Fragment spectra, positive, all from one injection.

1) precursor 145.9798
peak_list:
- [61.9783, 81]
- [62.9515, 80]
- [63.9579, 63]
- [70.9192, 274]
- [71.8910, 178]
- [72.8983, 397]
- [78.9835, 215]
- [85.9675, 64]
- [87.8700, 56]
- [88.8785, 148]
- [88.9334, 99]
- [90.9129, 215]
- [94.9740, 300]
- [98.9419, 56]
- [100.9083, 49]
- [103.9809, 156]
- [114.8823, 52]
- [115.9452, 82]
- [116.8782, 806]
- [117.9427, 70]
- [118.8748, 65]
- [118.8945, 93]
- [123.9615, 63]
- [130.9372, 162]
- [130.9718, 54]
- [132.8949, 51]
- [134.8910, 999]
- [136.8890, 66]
Likely inorganic or metal-containing ion. Retention time: 9.8 min.

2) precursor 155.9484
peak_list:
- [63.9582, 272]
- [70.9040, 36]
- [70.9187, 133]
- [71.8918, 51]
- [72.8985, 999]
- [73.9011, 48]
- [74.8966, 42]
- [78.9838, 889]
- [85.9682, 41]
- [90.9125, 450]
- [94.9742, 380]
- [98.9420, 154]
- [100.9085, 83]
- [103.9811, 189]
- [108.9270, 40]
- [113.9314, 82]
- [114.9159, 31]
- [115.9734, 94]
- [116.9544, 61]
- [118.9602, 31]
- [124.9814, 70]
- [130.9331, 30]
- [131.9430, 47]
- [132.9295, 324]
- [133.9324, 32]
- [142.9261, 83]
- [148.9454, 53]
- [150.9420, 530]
Likely inorganic or metal-containing ion. Retention time: 9.8 min.

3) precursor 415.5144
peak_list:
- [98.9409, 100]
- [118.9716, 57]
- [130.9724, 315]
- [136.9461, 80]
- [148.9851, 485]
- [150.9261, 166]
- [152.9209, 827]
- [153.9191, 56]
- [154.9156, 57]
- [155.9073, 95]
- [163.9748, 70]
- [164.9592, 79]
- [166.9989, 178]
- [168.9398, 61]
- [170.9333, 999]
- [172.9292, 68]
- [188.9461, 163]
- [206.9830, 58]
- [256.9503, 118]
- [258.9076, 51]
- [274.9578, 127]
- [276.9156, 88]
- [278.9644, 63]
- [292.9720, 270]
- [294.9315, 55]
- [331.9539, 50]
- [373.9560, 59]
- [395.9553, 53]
Likely inorganic or metal-containing ion. Retention time: 9.9 min.

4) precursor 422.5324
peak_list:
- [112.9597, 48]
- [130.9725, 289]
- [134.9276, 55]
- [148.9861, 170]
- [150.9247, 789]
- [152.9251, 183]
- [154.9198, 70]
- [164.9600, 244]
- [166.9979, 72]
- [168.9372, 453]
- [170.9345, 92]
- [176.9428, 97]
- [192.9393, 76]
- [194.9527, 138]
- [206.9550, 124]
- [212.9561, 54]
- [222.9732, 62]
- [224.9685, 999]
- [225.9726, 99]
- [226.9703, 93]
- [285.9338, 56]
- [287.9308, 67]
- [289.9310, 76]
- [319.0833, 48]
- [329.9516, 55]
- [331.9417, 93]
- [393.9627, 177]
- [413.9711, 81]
Likely inorganic or metal-containing ion. Retention time: 10.0 min.

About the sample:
Instrument: impact HD
Run details: run type: blank
Project: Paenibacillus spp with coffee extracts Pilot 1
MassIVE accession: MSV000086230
